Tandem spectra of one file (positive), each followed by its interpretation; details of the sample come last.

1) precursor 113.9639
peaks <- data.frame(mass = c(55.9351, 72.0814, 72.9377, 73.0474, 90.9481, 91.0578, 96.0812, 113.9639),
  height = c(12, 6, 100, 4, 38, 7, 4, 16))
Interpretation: Probably not a sample metabolite as such: iron adduct ion, FeC2H4NO+. Retention time: 3 s.

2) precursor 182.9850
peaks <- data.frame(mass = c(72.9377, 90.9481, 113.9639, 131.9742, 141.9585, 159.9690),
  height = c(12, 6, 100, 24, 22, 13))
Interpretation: Likely inorganic or metal-containing ion. Retention time: 3 s.

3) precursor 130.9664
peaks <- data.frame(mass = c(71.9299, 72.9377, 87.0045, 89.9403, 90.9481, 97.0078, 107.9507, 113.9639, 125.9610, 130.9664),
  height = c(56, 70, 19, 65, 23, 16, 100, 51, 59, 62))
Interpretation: Probably not a sample metabolite as such: iron adduct ion, FeC2H5NO2+. Retention time: 3 s.

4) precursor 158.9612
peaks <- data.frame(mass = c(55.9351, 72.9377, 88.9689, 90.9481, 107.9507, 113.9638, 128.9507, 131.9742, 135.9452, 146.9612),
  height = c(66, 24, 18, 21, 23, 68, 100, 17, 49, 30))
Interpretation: Likely inorganic or metal-containing ion. Retention time: 3 s.

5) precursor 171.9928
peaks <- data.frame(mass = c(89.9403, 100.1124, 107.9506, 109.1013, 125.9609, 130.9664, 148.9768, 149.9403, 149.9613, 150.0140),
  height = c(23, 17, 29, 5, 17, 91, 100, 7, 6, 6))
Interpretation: Likely inorganic or metal-containing ion. Retention time: 3 s.

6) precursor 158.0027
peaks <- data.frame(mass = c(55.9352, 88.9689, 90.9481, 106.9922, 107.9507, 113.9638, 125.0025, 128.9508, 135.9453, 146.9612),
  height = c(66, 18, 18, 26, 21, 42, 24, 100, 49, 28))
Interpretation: Likely inorganic or metal-containing ion. Retention time: 4 s.

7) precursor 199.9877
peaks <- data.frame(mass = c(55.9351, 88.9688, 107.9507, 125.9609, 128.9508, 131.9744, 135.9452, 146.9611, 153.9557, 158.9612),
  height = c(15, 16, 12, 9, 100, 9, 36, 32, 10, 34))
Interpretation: Likely inorganic or metal-containing ion. Retention time: 4 s.

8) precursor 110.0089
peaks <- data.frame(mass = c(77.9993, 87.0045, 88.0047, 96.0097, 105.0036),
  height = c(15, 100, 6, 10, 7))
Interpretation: Probably not a sample metabolite as such: magnesium adduct ion, MgC3H4NO2+. Retention time: 4 s.

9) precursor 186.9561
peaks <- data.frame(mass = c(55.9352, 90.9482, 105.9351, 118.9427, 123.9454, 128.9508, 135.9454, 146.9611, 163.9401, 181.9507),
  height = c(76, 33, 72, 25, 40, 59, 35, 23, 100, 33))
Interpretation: Likely inorganic or metal-containing ion. Retention time: 5 s.

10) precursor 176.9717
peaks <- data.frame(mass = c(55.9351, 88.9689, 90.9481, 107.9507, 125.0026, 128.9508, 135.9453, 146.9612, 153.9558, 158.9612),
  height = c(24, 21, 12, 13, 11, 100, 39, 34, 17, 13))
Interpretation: Likely inorganic or metal-containing ion. Retention time: 5 s.

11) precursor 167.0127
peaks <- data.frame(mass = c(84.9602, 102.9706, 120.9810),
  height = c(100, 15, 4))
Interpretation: Likely inorganic or metal-containing ion. Retention time: 5 s.

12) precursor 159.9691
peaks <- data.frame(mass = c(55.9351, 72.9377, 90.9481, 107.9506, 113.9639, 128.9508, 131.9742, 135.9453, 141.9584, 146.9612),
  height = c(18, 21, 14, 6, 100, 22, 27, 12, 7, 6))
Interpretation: Likely inorganic or metal-containing ion. Retention time: 7 s.

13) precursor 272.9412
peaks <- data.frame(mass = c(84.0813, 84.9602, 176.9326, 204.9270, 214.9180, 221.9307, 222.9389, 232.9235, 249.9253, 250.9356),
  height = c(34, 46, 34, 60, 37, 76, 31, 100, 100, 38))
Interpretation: Likely inorganic or metal-containing ion. Retention time: 12 s.

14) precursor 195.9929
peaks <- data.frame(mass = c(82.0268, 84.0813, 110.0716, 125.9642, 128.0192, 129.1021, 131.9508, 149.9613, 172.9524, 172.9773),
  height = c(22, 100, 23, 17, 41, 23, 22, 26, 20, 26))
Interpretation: Likely inorganic or metal-containing ion. Retention time: 12 s.

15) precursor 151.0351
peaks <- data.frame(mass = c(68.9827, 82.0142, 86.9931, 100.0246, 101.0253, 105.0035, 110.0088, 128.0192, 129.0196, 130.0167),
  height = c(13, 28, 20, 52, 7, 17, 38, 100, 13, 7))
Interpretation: Probably not a sample metabolite as such: magnesium adduct ion, MgC5H7N2O2+. Retention time: 13 s.

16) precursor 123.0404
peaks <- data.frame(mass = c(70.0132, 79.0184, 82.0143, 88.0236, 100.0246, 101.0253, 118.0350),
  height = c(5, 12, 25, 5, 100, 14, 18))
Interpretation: Probably not a sample metabolite as such: magnesium adduct ion, MgC4H7N2O+. Retention time: 13 s.

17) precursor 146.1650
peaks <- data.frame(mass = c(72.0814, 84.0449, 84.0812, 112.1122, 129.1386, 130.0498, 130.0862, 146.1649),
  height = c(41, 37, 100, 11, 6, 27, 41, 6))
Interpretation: Ion formula C7H20N3+; adduct and structure open. Some main peaks are unassigned, so the spectrum may be mixed. Retention time: 13 s.

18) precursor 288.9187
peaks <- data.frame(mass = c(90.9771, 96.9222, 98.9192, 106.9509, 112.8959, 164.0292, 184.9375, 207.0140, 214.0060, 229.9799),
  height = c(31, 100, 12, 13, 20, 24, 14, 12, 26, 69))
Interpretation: Likely inorganic or metal-containing ion. Retention time: 14 s.

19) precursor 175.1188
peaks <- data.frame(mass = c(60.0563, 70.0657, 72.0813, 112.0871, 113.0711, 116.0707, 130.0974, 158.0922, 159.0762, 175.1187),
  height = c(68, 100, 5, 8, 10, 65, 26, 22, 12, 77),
  assignment = c(NA, "C4H8N+", "C4H10N+", "C5H10N3+", "C5H9N2O+", "C5H10NO2+", "C5H12N3O+", "C6H12N3O2+", NA, "C6H15N4O2+ (precursor)"))
Interpretation: Tentatively Arginine, NC(N)=NCCCC(N)C(=O)O (C6H14N4O2, [M+H]+). Retention time: 14 s.
Possible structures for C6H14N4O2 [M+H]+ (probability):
0.69 Arginine, NC(N)=NCCCC(N)C(=O)O
0.31 other

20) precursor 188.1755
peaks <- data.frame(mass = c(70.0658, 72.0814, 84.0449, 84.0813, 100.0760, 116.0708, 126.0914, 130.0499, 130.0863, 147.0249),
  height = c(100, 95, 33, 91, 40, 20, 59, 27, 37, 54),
  assignment = c("C4H8N+", "C4H10N+", "C4H6NO+", "C5H10N+", "C5H10NO+", NA, NA, NA, NA, NA))
Interpretation: Tentatively N1-Acetylspermidine, CC(=O)NCCCNCCCCN (C9H21N3O, [M+H]+). Likely class: Carboximidic acids and derivatives. Retention time: 15 s.
Possible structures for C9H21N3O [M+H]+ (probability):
0.55 N1-Acetylspermidine, CC(=O)NCCCNCCCCN
0.03 N8-Acetylspermidine, CC(=O)NCCCCNCCCN
0.42 other

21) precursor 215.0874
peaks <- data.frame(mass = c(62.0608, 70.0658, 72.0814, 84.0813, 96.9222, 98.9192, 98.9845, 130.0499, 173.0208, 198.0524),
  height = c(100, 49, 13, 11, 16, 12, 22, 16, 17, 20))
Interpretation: Unassigned. Retention time: 15 s.

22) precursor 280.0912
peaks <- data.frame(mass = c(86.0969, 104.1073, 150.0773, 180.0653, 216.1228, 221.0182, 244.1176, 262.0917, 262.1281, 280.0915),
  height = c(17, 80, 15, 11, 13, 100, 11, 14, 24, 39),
  assignment = c("C5H12N+", "C5H14NO+ choline", NA, NA, NA, "C5H11NaO6P+ (piece *CCOP(=O)([O-])OCC(O)CO)", NA, NA, NA, "C8H20NNaO6P+ (precursor)"))
Interpretation: [M+Na]+ of C8H20NO6P, probably Glycero-3-phosphocholine, C[N+](C)(C)CCOP(=O)([O-])OCC(O)CO. Likely class: Glycerophospholipids. Retention time: 15 s.
Possible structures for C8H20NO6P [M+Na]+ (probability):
0.78 Glycero-3-phosphocholine, C[N+](C)(C)CCOP(=O)([O-])OCC(O)CO
0.22 other

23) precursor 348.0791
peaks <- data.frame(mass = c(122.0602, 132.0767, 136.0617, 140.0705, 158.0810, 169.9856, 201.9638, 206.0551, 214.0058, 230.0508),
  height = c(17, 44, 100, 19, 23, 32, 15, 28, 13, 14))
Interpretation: Formula candidates: C11H18N5O4S2+ (score 0.10, explains 65%). By mass alone: 158.0810 C7H12NO3+, 140.0705 C7H10NO2+, 136.0617 C5H6N5+, 122.0602 C7H8NO+. Commonly read as 136.0617 (protonated adenine), though other structures fit. Retention time: 15 s.

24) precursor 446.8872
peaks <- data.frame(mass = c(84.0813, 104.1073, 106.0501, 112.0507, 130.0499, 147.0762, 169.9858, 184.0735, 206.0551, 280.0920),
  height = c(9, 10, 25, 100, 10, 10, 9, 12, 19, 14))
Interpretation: By mass alone: 147.0762 C5H11N2O3+, 130.0499 C5H8NO3+, 112.0507 C4H6N3O+, 106.0501 C3H8NO3+, 104.1073 C5H14NO+, 84.0813 C5H10N+. Retention time: 15 s.

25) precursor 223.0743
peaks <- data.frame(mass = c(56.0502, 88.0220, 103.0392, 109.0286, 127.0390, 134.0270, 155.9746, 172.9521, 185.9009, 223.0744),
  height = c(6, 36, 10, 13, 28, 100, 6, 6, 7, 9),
  assignment = c("C3H6N+", "C3H6NS+", "C4H7O3+", "C6H5O2+", "C6H7O3+", "C4H8NO2S+", NA, NA, NA, "C7H15N2O4S+ (precursor)"))
Interpretation: [M+H]+ of C7H14N2O4S, probably Cystathionine, NC(CCSCC(N)C(=O)O)C(=O)O. Retention time: 18 s.
Possible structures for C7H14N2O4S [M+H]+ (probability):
0.83 Cystathionine, NC(CCSCC(N)C(=O)O)C(=O)O
0.17 other

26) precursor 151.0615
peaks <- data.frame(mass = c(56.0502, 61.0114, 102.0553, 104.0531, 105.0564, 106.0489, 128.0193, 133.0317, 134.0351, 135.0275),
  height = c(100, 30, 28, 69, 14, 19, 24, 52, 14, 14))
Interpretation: [M+H]+ of C5H11NO2S, probably Methionine, CSCCC(N)C(=O)O. What was isolated is the M+1 isotope of that ion. Retention time: 18 s.

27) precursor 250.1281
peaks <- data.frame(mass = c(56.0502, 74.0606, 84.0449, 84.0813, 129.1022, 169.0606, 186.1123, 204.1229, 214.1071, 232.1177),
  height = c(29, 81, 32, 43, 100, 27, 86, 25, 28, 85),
  assignment = c("C3H6N+", "C3H8NO+", "C4H6NO+", "C5H10N+", NA, NA, "C9H16NO3+", "C9H18NO4+", "C10H16NO4+", "C10H18NO5+"))
Interpretation: C10H20NO6+; most likely C10H19NO6 as [M+H]+. No structure assigned. Retention time: 20 s.
Possible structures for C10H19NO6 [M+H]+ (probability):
0.23 CC(C)C(NCC(=O)C(O)C(O)CO)C(=O)O
0.04 CC(C)C(NCC1(O)OCC(O)C1O)C(=O)O (in silico)
0.04 O=C(O)C1CCCN1CC(O)C(O)C(O)CO
0.69 other

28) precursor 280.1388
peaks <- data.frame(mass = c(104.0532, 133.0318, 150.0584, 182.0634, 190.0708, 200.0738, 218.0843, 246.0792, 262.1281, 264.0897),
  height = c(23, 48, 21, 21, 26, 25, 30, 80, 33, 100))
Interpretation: Tentative composition C11H22NO7+. Some main peaks are unassigned, so the spectrum may be mixed. Retention time: 20 s.

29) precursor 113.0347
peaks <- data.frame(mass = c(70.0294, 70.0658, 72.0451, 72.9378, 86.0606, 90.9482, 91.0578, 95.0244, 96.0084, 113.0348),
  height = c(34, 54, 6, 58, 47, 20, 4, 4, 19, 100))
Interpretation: Tentative composition C4H5N2O2+. Some main peaks are unassigned, so the spectrum may be mixed. Retention time: 20 s.

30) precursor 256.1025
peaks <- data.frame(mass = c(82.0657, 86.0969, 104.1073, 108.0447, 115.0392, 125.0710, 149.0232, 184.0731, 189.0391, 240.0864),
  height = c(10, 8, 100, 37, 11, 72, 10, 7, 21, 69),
  assignment = c(NA, NA, NA, NA, "C5H7O3+", NA, NA, NA, "C7H9O6+", NA))
Interpretation: Ion formula C8H18NO8+; adduct and structure open. A better scan would help confirm this. Retention time: 21 s.

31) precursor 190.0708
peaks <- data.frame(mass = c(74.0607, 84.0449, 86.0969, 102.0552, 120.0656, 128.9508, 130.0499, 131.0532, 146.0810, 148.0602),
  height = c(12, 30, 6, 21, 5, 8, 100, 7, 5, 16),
  assignment = c("C3H8NO+", "C4H6NO+", NA, "C4H8NO2+", "C4H10NO3+", NA, "C5H8NO3+", NA, "C6H12NO3+", "C5H10NO4+"))
Interpretation: Tentatively N-acetyl-dl-glutamic acid, CC(=O)NC(CCC(=O)O)C(=O)O (C7H11NO5, [M+H]+). Retention time: 22 s.
Possible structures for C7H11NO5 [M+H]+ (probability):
0.62 N-acetyl-dl-glutamic acid, CC(=O)NC(CCC(=O)O)C(=O)O
0.38 other

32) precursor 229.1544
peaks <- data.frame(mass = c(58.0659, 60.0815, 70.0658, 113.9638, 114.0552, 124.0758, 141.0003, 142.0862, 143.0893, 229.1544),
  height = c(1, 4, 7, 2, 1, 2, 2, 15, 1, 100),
  assignment = c("C3H8N+", "C3H10N+", "C4H8N+", NA, "C5H8NO2+", "C7H10NO+", NA, "C7H12NO2+", NA, "C11H21N2O3+ (precursor)"))
Interpretation: Tentatively Tmap, CC(C(=O)N1CCCC1C(=O)[O-])[N+](C)(C)C (C11H21N2O3, [M]+). Retention time: 23 s.
Possible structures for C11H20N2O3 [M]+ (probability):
0.70 Tmap, CC(C(=O)N1CCCC1C(=O)[O-])[N+](C)(C)C
0.30 other

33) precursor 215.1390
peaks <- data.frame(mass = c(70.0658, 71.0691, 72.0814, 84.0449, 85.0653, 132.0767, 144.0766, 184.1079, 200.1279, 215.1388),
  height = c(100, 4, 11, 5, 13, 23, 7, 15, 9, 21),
  assignment = c("C4H8N+", NA, "C4H10N+", "C4H6NO+", "C5H9O+", NA, NA, NA, NA, "C10H19N2O3+ (precursor)"))
Interpretation: Tentatively H-Pro-Val-OH, CC(C)C(NC(=O)C1CCCN1)C(=O)O or a related isomer (C10H18N2O3, [M+H]+). Likely class: Carboxylic acids and derivatives. Retention time: 23 s.
Possible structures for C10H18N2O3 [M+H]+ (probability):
0.52 H-Pro-Val-OH, CC(C)C(NC(=O)C1CCCN1)C(=O)O
0.48 other

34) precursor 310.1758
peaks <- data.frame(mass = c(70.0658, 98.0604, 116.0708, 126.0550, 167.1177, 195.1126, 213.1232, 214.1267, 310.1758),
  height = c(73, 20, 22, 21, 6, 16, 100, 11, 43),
  assignment = c("C4H8N+", "C5H8NO+", "C5H10NO2+", "C6H8NO2+", "C9H15N2O+", "C10H15N2O2+", "C10H17N2O3+", NA, "C15H24N3O4+ (precursor)"))
Interpretation: Likely Pro-Pro-Pro, O=C(O)C1CCCN1C(=O)C1CCCN1C(=O)C1CCCN1 or a close isomer (C15H23N3O4, [M+H]+). Retention time: 24 s.
Possible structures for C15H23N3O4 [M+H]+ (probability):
0.78 Pro-Pro-Pro, O=C(O)C1CCCN1C(=O)C1CCCN1C(=O)C1CCCN1
0.22 other

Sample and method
Sample origin: Homo sapiens
Instrument: Q Exactive
Study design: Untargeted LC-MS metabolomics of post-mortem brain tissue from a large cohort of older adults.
Material: brain tissue
Study: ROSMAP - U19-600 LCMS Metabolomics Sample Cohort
